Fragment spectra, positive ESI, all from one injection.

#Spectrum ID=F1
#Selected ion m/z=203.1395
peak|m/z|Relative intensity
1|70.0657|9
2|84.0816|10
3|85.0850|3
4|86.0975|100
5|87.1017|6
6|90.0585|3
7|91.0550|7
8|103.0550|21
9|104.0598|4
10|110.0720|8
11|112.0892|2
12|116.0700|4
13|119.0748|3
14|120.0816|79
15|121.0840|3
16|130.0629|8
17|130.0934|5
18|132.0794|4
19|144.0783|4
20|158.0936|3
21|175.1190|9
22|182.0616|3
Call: C9H19N2O3+; most likely C9H18N2O3 as [M+H]+. No structure assigned. Likely class: Carboxylic acids and derivatives. Retention time: 25 s.
Peaks: 70.0657 = C4H8N+ | 84.0816 = C5H10N+ | 91.0550 = C7H7+ | 103.0550 = C8H7+

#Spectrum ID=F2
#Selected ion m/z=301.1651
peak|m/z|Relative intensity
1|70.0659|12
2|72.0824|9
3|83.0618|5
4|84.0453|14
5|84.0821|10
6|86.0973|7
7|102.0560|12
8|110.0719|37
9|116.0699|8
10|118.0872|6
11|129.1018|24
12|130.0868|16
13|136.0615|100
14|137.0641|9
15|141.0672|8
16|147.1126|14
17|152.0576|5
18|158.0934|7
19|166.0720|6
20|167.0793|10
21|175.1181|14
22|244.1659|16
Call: Fragments with one fitting formula: 130.0868 C6H12NO2+, 118.0872 C5H12NO2+, 116.0699 C5H10NO2+, 86.0973 C5H12N+, 84.0453 C4H6NO+, 70.0659 C4H8N+. No confident formula. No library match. Retention time: 26 s.

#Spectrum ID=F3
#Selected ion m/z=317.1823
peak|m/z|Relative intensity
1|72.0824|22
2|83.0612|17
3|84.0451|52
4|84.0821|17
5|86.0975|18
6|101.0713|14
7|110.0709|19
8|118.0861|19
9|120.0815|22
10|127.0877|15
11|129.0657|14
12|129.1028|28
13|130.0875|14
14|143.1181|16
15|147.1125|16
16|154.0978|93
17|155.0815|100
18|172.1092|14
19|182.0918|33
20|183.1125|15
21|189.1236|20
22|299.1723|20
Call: Tentatively Gln-Ala-Val, CC(NC(=O)C(N)CCC(N)=O)C(=O)NC(C(=O)O)C(C)C or a related isomer (C13H24N4O5, [M+H]+). Retention time: 26 s.
Peaks: 83.0612 = C4H7N2+ | 84.0451 = C4H6NO+ | 101.0713 = C4H9N2O+ | 110.0709 = C5H8N3+ | 118.0861 = C5H12NO2+ | 129.0657 = C5H9N2O2+ | 143.1181 = C7H15N2O+ | 154.0978 = C7H12N3O+ | 155.0815 = C7H11N2O2+ | 182.0918 = C8H12N3O2+ | 183.1125 = C9H15N2O2+ | 189.1236 = C8H17N2O3+ | 299.1723 = C13H23N4O4+ (H2O lost)
Chance of each structure for C13H24N4O5 [M+H]+: Gln-Ala-Val, CC(NC(=O)C(N)CCC(N)=O)C(=O)NC(C(=O)O)C(C)C (56%) | not listed (44%)

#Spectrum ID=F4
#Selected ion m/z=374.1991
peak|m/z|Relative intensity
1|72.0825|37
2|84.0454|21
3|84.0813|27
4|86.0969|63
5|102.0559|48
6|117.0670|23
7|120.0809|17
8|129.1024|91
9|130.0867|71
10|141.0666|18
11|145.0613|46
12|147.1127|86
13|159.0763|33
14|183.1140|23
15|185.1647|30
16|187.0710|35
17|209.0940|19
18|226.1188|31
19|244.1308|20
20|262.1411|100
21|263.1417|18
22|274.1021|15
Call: Fragments with one fitting formula: 130.0867 C6H12NO2+, 102.0559 C4H8NO2+, 86.0969 C5H12N+, 84.0813 C5H10N+, 84.0454 C4H6NO+. Often a marker: 86.0969 (leucine or isoleucine immonium), 84.0813 (lysine or pipecolate immonium), 84.0454 (glutamate or glutamine fragment); isomers are possible. No confident formula. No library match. Retention time: 30 s.

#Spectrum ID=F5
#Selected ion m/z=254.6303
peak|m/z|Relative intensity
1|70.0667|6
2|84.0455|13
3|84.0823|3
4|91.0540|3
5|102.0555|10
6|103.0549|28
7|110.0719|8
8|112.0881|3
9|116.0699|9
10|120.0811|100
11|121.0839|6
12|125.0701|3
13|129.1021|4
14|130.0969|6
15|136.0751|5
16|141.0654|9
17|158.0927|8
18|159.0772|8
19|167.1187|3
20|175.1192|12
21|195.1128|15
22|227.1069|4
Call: No confident formula. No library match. Retention time: 32 s.

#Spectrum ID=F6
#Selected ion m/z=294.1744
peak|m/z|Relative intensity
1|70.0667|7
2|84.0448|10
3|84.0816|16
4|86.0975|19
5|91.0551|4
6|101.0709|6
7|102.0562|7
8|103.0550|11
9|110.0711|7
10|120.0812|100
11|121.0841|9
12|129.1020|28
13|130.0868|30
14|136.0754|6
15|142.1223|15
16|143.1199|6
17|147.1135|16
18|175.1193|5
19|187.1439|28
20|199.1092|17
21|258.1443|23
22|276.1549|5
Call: Fragments with one fitting formula: 130.0868 C6H12NO2+, 103.0550 C8H7+, 84.0816 C5H10N+, 84.0448 C4H6NO+. Often a marker: 84.0816 (lysine or pipecolate immonium); isomers are possible. No confident formula. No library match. Retention time: 34 s.

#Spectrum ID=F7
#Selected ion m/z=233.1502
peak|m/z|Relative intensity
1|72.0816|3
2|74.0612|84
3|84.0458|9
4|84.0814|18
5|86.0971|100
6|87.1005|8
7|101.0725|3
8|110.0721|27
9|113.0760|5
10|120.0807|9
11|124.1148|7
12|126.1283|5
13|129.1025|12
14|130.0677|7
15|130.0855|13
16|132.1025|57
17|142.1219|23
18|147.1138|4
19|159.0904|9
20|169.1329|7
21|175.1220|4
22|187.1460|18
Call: C10H21N2O4+; most likely C10H20N2O4 as [M+H]+. No structure assigned. This scan alone may not settle the call. Retention time: 35 s.
Peaks: 84.0814 = C5H10N+ | 86.0971 = C5H12N+ | 126.1283 = C8H16N+ | 130.0855 = C6H12NO2+ | 132.1025 = C6H14NO2+ | 142.1219 = C8H16NO+ (C2H5NO3 lost) | 169.1329 = C9H17N2O+ (CH2O2 + H2O lost)
Chance of each structure for C10H20N2O4 [M+H]+: Thr-Ile, CCC(C)C(NC(=O)C(N)C(C)O)C(=O)O (13%) | Threonylleucine, CC(C)CC(NC(=O)C(N)C(C)O)C(=O)O (4%) | not listed (83%)

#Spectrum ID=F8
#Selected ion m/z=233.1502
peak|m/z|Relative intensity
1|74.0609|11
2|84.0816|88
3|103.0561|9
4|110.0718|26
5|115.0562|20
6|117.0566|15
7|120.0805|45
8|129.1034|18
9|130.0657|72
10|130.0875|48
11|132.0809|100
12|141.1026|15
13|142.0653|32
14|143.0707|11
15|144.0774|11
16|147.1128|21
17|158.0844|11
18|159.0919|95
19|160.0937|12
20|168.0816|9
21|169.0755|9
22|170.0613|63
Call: C10H21N2O4+; most likely C10H20N2O4 as [M+H]+. No structure assigned. Likely class: Carboxylic acids and derivatives. This scan alone may not settle the call. Retention time: 39 s.
Peaks: 74.0609 = C3H8NO+ | 84.0816 = C5H10N+ | 117.0566 = C8H7N+• | 130.0657 = C9H8N+ | 132.0809 = C9H10N+ | 141.1026 = C7H13N2O+ (C3H8O3 lost)

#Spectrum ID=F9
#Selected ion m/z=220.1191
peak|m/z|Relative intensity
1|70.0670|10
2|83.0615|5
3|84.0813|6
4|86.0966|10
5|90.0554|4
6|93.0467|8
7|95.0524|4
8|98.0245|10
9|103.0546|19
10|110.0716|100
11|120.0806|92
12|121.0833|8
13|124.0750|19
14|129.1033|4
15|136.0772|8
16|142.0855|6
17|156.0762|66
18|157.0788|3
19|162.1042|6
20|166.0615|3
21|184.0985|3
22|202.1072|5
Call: Likely pantothenic acid, CC(C)(CO)C(O)C(=O)NCCC(=O)O (C9H17NO5, [M+H]+). Retention time: 40 s.
Peaks: 84.0813 = C5H10N+ | 86.0966 = C5H12N+ | 98.0245 = C4H4NO2+ | 103.0546 = C8H7+ | 124.0750 = C7H10NO+ (C2H8O4 lost) | 142.0855 = C7H12NO2+ (C2H6O3 lost) | 202.1072 = C9H16NO4+ (H2O lost)
Chance of each structure for C9H17NO5 [M+H]+: pantothenic acid, CC(C)(CO)C(O)C(=O)NCCC(=O)O (77%) | not listed (23%)

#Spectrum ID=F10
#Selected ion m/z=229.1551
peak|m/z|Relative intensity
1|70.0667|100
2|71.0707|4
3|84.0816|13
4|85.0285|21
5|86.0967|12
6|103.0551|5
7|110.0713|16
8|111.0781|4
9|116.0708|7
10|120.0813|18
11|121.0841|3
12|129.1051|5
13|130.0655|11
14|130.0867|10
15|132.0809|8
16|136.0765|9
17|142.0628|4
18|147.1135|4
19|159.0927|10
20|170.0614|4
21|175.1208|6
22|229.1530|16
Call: C11H21N2O3+; most likely C11H20N2O3 as [M+H]+. No structure assigned. Likely class: Carboxylic acids and derivatives. Retention time: 42 s.
Peaks: 84.0816 = C5H10N+ | 85.0285 = C4H5O2+ | 86.0967 = C5H12N+ | 103.0551 = C8H7+ | 116.0708 = C5H10NO2+ | 130.0655 = C9H8N+ (C2H13NO3 lost) | 130.0867 = C6H12NO2+ (C5H9NO lost) | 132.0809 = C9H10N+ (C2H11NO3 lost) | 229.1530 = C11H21N2O3+ precursor

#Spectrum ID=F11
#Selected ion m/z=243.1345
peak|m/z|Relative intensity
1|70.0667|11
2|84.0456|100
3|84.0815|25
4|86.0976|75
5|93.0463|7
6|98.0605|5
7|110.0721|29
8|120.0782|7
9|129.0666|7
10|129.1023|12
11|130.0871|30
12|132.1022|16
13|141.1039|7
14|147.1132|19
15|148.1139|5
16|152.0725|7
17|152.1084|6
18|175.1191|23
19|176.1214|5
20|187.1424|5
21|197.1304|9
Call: Ion formula C11H19N2O4+; adduct and structure open. Retention time: 44 s.

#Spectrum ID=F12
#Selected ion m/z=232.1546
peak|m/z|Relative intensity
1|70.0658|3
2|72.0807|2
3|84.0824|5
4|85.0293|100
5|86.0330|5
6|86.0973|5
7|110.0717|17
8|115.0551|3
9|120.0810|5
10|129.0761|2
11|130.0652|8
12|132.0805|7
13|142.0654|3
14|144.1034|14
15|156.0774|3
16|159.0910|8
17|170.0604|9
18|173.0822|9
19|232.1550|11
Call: Best ion formula, uncertain: C11H22NO4+. Retention time: 45 s.
Peaks: 85.0293 = C4H5O2+ | 86.0973 = C5H12N+ | 130.0652 = C9H8N+ | 132.0805 = C9H10N+ | 232.1550 = C11H22NO4+ precursor

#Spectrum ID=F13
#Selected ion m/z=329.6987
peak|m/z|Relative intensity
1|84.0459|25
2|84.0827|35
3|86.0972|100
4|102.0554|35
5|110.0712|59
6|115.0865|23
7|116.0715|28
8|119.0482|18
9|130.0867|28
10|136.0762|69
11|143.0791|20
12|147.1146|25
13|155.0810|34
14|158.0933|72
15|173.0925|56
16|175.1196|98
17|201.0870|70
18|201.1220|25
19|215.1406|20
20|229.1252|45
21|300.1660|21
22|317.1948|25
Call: Fragments with one fitting formula: 116.0715 C5H10NO2+, 115.0865 C5H11N2O+, 102.0554 C4H8NO2+, 86.0972 C5H12N+. Often a marker: 86.0972 (leucine or isoleucine immonium); isomers are possible. No confident formula. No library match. Retention time: 49 s.

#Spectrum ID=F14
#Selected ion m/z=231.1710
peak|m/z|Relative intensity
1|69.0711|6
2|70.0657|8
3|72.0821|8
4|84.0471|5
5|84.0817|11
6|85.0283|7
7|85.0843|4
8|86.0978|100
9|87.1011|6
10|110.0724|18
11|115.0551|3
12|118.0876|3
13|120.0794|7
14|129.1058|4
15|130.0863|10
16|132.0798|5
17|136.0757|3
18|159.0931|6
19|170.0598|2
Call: Ion formula C11H23N2O3+; adduct and structure open. Retention time: 49 s.

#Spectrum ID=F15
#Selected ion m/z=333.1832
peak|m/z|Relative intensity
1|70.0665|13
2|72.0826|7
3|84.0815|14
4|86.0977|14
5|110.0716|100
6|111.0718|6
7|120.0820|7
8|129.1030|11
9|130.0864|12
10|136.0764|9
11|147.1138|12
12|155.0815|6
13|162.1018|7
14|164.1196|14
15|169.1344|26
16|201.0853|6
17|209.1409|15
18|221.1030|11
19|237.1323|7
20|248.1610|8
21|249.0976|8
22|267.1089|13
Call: Best ion formula, uncertain: C14H26N3O6+. What was isolated is the M+1 isotope of that ion. Retention time: 49 s.

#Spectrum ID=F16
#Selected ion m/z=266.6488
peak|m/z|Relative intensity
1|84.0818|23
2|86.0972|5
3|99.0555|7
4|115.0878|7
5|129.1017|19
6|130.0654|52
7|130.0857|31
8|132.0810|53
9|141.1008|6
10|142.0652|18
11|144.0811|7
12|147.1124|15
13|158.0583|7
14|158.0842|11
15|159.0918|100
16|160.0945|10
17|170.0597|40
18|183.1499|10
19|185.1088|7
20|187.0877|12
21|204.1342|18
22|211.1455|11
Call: No confident formula. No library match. Retention time: 53 s.

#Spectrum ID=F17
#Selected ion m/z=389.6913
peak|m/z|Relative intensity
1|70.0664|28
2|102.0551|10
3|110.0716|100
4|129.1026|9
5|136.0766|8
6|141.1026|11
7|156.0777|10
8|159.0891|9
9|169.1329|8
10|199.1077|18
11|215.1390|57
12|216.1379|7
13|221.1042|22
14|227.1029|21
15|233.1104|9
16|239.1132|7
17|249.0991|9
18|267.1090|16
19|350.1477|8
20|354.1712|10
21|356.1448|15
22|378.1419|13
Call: Fragments with one fitting formula: 141.1026 C7H13N2O+, 102.0551 C4H8NO2+. No confident formula. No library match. Retention time: 53 s.

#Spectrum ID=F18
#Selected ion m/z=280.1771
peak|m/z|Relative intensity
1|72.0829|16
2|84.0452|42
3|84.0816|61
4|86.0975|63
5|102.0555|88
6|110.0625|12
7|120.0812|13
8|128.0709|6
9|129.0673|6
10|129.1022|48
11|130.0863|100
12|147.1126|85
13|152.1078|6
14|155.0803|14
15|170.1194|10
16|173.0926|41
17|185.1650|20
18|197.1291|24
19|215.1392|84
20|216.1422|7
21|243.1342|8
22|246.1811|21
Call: Fragments with one fitting formula: 102.0555 C4H8NO2+, 86.0975 C5H12N+, 84.0816 C5H10N+. Often a marker: 86.0975 (leucine or isoleucine immonium), 84.0816 (lysine or pipecolate immonium); isomers are possible. No confident formula. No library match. Retention time: 58 s.

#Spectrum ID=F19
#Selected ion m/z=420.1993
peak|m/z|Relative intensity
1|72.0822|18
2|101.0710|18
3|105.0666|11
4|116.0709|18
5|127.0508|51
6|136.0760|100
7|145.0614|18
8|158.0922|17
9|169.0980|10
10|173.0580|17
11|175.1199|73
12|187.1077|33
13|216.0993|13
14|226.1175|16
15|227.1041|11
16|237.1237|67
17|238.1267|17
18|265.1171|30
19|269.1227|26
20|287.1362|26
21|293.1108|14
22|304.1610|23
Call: Fragments with one fitting formula: 116.0709 C5H10NO2+, 101.0710 C4H9N2O+. No confident formula. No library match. Retention time: 61 s.

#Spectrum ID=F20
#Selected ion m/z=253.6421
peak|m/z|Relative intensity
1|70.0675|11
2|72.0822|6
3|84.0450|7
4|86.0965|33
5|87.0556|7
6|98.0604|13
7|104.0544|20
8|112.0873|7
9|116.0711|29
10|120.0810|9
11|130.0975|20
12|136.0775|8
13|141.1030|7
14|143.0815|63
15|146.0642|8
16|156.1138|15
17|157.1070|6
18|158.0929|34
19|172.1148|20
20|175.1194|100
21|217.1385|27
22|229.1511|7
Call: No confident formula. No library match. Retention time: 63 s.

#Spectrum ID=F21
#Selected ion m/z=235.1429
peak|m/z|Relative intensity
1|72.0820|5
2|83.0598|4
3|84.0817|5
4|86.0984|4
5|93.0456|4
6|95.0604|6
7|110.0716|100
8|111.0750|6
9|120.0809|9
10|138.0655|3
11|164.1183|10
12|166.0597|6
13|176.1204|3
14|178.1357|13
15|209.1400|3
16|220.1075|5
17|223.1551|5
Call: Fragments with one fitting formula: 95.0604 C5H7N2+. Ranked ion formulas (unconfirmed): C13H19N2O2+ (67% of fragment height). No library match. Retention time: 64 s.

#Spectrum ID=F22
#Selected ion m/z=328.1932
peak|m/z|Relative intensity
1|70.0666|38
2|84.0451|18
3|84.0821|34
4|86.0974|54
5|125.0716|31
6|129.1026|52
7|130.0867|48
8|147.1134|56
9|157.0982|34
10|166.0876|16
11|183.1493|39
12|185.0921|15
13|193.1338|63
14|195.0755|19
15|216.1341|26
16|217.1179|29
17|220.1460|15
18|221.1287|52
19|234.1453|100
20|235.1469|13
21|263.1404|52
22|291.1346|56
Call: Fragments with one fitting formula: 130.0867 C6H12NO2+, 125.0716 C6H9N2O+, 86.0974 C5H12N+, 84.0451 C4H6NO+. Often a marker: 86.0974 (leucine or isoleucine immonium), 84.0451 (glutamate or glutamine fragment); isomers are possible. No confident formula. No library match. Retention time: 64 s.

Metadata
Source: Mus musculus
MS platform: impact
Preparation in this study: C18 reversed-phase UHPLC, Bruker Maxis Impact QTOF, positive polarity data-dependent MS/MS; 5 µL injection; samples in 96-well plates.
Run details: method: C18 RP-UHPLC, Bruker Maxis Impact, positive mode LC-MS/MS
